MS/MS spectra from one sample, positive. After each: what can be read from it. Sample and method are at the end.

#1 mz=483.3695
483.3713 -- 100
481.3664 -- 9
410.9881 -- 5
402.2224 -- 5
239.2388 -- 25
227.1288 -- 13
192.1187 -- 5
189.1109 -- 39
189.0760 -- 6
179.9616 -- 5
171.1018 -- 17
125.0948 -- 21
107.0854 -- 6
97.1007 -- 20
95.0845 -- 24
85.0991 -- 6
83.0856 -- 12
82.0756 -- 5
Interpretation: Ion formula probably C28H51O6+. This ion alone may not settle the call. It comes off at 7.4 min.

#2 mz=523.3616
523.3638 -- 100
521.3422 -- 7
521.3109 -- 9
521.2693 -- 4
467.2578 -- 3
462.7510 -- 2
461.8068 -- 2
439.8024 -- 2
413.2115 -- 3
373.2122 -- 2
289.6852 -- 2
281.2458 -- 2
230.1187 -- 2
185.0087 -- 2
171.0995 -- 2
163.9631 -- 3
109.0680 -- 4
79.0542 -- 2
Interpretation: Ion formula probably C28H52NaO7+. A better scan would help confirm this. It comes off at 7.4 min.

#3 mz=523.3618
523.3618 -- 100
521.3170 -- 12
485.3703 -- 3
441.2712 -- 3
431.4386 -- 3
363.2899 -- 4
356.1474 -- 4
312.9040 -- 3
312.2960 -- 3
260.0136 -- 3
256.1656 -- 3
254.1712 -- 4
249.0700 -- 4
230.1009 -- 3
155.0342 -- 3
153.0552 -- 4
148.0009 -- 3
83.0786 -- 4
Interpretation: Ion formula probably C28H52NaO7+. A better scan would help confirm this. It comes off at 7.4 min.

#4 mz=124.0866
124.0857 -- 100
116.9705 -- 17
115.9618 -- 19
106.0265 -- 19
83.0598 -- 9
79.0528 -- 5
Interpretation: Likely inorganic or metal-containing ion. A better scan would help confirm this. Confidence 0.74. It comes off at 7.5 min.

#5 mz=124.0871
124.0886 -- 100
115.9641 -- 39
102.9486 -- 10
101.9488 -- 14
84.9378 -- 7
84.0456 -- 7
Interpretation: Ion formula probably C6H10N3+. A better scan would help confirm this. It comes off at 7.5 min.

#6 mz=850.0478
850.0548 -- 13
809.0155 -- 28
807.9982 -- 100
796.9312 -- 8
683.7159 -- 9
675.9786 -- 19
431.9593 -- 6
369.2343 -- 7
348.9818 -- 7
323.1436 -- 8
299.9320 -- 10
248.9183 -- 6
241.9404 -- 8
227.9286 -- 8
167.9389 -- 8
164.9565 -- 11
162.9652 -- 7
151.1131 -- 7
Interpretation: Precursor loses C3H6 to 807.9982. It comes off at 7.5 min.

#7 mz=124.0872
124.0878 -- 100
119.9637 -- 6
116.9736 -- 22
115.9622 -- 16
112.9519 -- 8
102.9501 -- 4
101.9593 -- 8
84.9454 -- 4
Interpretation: Ion formula probably C6H10N3+. It comes off at 7.5 min.

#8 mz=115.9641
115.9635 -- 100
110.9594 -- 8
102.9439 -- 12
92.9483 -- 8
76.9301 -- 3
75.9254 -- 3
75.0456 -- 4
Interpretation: Likely inorganic or metal-containing ion. Confidence 0.80. It comes off at 7.6 min.

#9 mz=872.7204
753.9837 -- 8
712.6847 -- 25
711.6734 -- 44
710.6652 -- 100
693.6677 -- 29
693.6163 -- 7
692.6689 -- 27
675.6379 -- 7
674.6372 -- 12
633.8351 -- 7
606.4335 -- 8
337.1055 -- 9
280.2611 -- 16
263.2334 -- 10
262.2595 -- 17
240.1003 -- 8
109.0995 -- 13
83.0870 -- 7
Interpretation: A weak lead: HexCer 44:1;O4, C50H97NO10, [M+H]+. Confidence 0.58. It comes off at 7.6 min.
Assigned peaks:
- 674.6372: C48H82O+•
- 710.6652: C44H88NO5+ (loss of C6H10O5)
- 712.6847: C44H90NO5+ (loss of C6H8O5)

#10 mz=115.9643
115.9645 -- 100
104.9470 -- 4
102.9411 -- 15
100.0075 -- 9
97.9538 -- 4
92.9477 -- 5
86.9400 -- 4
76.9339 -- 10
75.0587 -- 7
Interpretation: Likely inorganic or metal-containing ion. Confidence 0.65. It comes off at 7.6 min.

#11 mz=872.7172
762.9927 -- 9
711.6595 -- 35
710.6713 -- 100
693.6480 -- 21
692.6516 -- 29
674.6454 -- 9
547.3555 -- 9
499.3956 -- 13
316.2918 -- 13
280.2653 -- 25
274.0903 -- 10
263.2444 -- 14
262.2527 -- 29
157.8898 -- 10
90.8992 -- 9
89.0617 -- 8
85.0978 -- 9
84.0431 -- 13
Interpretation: Precursor loses C6H12O6 to 692.6516. It comes off at 7.6 min.

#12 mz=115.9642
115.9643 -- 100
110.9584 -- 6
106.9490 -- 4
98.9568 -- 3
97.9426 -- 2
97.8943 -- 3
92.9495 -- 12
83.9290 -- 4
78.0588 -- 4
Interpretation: Likely inorganic or metal-containing ion. Confidence 0.65. It comes off at 7.6 min.

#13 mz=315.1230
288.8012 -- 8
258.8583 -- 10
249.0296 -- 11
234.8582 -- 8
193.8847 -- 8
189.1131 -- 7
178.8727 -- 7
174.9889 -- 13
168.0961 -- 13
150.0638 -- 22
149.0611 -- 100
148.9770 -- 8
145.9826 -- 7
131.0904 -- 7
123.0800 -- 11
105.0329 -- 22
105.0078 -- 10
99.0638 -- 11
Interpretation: Composition C18H19O5+; not identified further. A better scan would help confirm this. It comes off at 7.6 min.

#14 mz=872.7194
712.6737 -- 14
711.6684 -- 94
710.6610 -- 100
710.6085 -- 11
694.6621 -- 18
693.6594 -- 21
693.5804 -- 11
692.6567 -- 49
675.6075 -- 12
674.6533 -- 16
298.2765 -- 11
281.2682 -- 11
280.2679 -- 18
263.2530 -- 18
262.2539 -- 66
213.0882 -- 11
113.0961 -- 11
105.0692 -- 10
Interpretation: Precursor loses C6H12O6 to 692.6567. Small ions: 113.0961 C7H13O+. It comes off at 7.6 min.

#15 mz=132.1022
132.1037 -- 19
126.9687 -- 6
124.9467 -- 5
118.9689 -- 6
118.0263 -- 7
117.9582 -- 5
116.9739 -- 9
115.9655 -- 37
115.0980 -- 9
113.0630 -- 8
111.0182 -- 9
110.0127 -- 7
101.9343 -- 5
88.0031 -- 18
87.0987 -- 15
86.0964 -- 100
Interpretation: C6H14NO2+; most likely C6H13NO2 as [M+H]+. No structure assigned. Likely class: Carboxylic acids and derivatives. A better scan would help confirm this. Confidence 0.90. It comes off at 7.6 min.
Chance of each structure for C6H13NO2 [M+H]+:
- Leucine, CC(C)CC(N)C(=O)O (26%)
- Isoleucine, CCC(C)C(N)C(=O)O (3%)
- other (71%)
Assigned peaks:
- 86.0964: C5H12N+ (loss of CH2O2)

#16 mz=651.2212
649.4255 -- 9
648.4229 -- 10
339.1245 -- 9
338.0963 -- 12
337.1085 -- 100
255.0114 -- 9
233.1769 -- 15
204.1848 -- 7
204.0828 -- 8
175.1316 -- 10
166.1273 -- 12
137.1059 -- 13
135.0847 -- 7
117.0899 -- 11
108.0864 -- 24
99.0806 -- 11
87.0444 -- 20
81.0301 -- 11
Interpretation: Ion formula probably C36H36NaO10+. Confidence 0.61. It comes off at 7.6 min.
Assigned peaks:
- 87.0444: C4H7O2+
- 99.0806: C6H11O+
- 255.0114: C8H8NaO8+
- 337.1085: C20H17O5+
- 339.1245: C20H19O5+

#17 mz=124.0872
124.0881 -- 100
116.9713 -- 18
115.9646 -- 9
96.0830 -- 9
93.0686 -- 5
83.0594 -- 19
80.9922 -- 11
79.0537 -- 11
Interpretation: Composition C6H10N3+; not identified further. A better scan would help confirm this. It comes off at 7.7 min.

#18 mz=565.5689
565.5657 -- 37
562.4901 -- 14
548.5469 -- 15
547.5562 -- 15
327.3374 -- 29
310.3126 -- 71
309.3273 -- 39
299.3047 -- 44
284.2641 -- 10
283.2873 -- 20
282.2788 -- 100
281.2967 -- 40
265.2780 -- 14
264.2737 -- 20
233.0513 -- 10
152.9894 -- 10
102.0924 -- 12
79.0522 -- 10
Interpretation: Ion formula probably C36H73N2O2+. Confidence 0.90. It comes off at 7.7 min.
Chance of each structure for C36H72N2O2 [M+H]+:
- N-[2-(hexadecanoylamino)ethyl]octadecanamide, CCCCCCCCCCCCCCCCCC(=O)NCCNC(=O)CCCCCCCCCCCCCCC (28%)
- N-[4-(hexadecanoylamino)butyl]hexadecanamide, CCCCCCCCCCCCCCCC(=O)NCCCCNC(=O)CCCCCCCCCCCCCCC (6%)
- other (66%)
Assigned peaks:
- 102.0924: C5H12NO+
- 281.2967: C18H37N2+
- 282.2788: C18H36NO+
- 309.3273: C20H41N2+
- 327.3374: C20H43N2O+
- 547.5562: C36H71N2O+ (loss of H2O)
- 565.5657: C36H73N2O2+ precursor

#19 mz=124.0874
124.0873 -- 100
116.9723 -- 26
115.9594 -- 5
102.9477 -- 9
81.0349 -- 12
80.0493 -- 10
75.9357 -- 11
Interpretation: C6H10N3+; most likely C6H9N3 as [M+H]+. No structure assigned. It comes off at 7.7 min.

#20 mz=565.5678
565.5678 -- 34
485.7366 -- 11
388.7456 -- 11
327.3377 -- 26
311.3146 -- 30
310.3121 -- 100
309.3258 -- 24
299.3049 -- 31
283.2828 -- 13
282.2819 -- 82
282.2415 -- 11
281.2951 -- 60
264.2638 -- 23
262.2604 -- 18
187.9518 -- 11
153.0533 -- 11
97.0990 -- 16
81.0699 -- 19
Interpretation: Ion formula probably C36H73N2O2+. It comes off at 7.7 min.

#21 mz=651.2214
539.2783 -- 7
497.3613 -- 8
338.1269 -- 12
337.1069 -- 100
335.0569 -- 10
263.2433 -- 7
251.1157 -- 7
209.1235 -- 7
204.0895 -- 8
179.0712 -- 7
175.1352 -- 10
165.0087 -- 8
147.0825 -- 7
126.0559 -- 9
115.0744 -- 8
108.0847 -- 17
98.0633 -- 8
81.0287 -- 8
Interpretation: Ion formula probably C36H36NaO10+. A better scan would help confirm this. Confidence 0.79. It comes off at 7.7 min.
Assigned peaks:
- 179.0712: C10H11O3+
- 335.0569: C19H11O6+
- 337.1069: C20H17O5+

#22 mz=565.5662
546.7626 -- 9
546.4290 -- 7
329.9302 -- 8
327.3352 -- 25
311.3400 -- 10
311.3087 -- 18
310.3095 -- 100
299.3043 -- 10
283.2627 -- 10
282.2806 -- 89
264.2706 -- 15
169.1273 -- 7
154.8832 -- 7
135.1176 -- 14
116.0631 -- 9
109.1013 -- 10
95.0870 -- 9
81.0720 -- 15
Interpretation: Ion formula probably C36H73N2O2+. A better scan would help confirm this. It comes off at 7.7 min.

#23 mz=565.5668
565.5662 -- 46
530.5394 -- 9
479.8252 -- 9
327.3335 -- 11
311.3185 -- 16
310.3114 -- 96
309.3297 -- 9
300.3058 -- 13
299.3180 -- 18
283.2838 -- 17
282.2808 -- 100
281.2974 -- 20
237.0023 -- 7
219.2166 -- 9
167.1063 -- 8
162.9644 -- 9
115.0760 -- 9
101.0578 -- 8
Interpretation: [M+H]+ of C36H72N2O2; a weak lead is N-[2-(hexadecanoylamino)ethyl]octadecanamide, CCCCCCCCCCCCCCCCCC(=O)NCCNC(=O)CCCCCCCCCCCCCCC or something close to it. A better scan would help confirm this. Confidence 0.67. It comes off at 7.8 min.
Chance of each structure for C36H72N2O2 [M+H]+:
- N-[2-(hexadecanoylamino)ethyl]octadecanamide, CCCCCCCCCCCCCCCCCC(=O)NCCNC(=O)CCCCCCCCCCCCCCC (67%)
- other (33%)
Assigned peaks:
- 115.0760: C6H11O2+
- 167.1063: C10H15O2+
- 282.2808: C18H36NO+
- 310.3114: C20H40NO+
- 565.5662: C36H73N2O2+ precursor

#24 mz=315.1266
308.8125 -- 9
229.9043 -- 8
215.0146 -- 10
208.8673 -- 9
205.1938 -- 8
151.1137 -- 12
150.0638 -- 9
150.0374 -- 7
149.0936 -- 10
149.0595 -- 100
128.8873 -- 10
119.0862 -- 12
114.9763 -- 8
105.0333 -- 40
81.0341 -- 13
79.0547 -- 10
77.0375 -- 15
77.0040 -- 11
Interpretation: Small ions: 119.0862 C9H11+, 81.0341 C5H5O+, 79.0547 C6H7+. It comes off at 7.8 min.

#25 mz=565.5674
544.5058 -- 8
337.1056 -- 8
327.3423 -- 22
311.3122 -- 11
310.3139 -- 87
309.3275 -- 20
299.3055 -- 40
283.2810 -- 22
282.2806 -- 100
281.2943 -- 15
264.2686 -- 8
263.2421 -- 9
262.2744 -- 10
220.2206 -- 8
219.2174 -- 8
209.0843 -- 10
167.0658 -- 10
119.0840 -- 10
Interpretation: C36H73N2O2+; most likely C36H72N2O2 as [M+H]+. No structure assigned. It comes off at 7.8 min.

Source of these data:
Organism: Homo sapiens
MS platform: maXis
Study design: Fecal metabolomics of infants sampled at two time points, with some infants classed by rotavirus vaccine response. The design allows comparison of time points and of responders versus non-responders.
Extract: ethanol extraction
Material: stool
Recent antibiotic use: <6 months
Study: CMI - UVA Fecal Metabolomics 10.11.2018
MassIVE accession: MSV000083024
